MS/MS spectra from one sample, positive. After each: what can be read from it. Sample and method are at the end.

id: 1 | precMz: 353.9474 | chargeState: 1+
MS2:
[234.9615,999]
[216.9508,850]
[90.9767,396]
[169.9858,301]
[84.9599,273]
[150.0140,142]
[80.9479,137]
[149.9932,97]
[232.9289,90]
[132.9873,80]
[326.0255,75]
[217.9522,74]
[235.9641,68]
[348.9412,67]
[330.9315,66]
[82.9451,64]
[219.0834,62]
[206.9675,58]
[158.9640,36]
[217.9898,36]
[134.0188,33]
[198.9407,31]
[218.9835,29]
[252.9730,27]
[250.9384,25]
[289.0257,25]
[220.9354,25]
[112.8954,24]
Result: Reads as inorganic or metal-containing ion. Elutes at 15 s.

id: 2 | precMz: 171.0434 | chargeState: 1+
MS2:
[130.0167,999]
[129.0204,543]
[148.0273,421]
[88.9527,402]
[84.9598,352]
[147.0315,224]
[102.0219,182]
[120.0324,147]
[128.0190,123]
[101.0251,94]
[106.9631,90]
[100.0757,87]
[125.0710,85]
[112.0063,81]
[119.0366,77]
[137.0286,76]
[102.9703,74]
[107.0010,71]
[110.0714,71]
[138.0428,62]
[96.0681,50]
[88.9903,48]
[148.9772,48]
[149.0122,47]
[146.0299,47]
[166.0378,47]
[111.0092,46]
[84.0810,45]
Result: Small ions: 110.0714 C5H8N3+. Elutes at 15 s.

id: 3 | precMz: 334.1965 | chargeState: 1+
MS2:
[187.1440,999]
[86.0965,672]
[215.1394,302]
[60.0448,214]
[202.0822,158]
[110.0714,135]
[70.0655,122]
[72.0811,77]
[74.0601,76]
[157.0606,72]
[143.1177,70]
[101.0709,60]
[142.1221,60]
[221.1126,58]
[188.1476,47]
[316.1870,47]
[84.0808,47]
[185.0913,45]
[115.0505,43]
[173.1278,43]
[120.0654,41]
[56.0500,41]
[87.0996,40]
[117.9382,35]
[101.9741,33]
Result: Tentatively Leu-Thr-Thr, CC(C)CC(N)C(=O)NC(C(=O)NC(C(=O)O)C(C)O)C(C)O or a related isomer (C14H27N3O6, [M+H]+). Elutes at 32 s.
Possible structures for C14H27N3O6 [M+H]+ (probability): Leu-Thr-Thr, CC(C)CC(N)C(=O)NC(C(=O)NC(C(=O)O)C(C)O)C(C)O (28%); Ile-Thr-Thr, CCC(C)C(N)C(=O)NC(C(=O)NC(C(=O)O)C(C)O)C(C)O (8%); other (64%)
Peaks: 316.1870 = C14H26N3O5+ (H2O lost); 221.1126 = C8H17N2O5+; 215.1394 = C10H19N2O3+; 202.0822 = C7H12N3O4+; 187.1440 = C9H19N2O2+; 185.0913 = C8H13N2O3+; 173.1278 = C8H17N2O2+; 157.0606 = C6H9N2O3+; 143.1177 = C7H15N2O+; 142.1221 = C8H16NO+; 120.0654 = C4H10NO3+; 115.0505 = C4H7N2O2+; 110.0714 = C5H8N3+; 101.0709 = C4H9N2O+; 86.0965 = C5H12N+; 84.0808 = C5H10N+; 74.0601 = C3H8NO+; 72.0811 = C4H10N+; 70.0655 = C4H8N+; 60.0448 = C2H6NO+; 56.0500 = C3H6N+

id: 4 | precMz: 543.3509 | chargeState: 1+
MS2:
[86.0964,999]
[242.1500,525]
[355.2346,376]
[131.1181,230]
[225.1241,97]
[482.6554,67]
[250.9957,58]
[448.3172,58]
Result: Small ions: 131.1181 C6H15N2O+, 86.0964 C5H12N+. Possible markers: 86.0964 (leucine or isoleucine immonium). Elutes at 191 s.

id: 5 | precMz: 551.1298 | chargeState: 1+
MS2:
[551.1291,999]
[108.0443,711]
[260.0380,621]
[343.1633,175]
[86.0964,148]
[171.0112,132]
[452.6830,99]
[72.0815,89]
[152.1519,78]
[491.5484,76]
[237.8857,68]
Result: Small ions: 108.0443 C6H6NO+, 86.0964 C5H12N+. Possible markers: 86.0964 (leucine or isoleucine immonium). Elutes at 210 s.

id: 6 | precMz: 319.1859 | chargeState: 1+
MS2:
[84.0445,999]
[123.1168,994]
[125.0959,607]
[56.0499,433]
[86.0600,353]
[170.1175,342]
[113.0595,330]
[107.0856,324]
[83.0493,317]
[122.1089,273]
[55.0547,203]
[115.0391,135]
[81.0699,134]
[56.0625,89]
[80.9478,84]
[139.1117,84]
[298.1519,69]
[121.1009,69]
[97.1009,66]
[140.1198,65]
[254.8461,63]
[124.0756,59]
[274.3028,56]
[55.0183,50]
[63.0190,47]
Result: C14H27N2O6+; most likely C14H23NO6 as [M+NH4]+. No structure assigned. Another ion of the same compound would help confirm this. Elutes at 334 s.
Peaks: 170.1175 = C9H16NO2+; 139.1117 = C9H15O+; 125.0959 = C8H13O+; 124.0756 = C7H10NO+; 123.1168 = C9H15+; 121.1009 = C9H13+; 115.0391 = C5H7O3+; 113.0595 = C6H9O2+; 107.0856 = C8H11+; 97.1009 = C7H13+; 86.0600 = C4H8NO+; 84.0445 = C4H6NO+; 83.0493 = C5H7O+; 81.0699 = C6H9+; 56.0499 = C3H6N+; 55.0547 = C4H7+; 55.0183 = C3H3O+

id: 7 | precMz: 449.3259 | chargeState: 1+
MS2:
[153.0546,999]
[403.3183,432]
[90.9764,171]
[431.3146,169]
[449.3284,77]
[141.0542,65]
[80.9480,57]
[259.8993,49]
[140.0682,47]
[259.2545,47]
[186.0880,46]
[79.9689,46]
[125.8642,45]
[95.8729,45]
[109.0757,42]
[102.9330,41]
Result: Precursor loses H2O to 431.3146. Small ions: 153.0546 C8H9O3+. Elutes at 450 s.

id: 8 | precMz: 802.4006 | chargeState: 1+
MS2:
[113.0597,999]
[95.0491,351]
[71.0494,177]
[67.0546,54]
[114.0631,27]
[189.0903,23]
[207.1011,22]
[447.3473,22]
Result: Small ions: 113.0597 C6H9O2+, 95.0491 C6H7O+, 71.0494 C4H7O+, 67.0546 C5H7+. Elutes at 475 s.

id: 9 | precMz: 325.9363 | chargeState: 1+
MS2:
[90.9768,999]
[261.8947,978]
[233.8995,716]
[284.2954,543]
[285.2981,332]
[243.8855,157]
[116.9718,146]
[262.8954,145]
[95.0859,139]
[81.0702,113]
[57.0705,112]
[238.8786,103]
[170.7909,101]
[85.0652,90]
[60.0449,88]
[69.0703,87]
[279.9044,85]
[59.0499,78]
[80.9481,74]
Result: Reads as inorganic or metal-containing ion. Elutes at 494 s.

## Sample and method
Sample origin: Mus musculus
Mass spectrometer: Q Exactive
Preparation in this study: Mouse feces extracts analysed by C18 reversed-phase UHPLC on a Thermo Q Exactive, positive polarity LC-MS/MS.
Material: feces
Genotype: wild type
Medium: high-fat diet
Dataset: SEED - Fpr1
Repository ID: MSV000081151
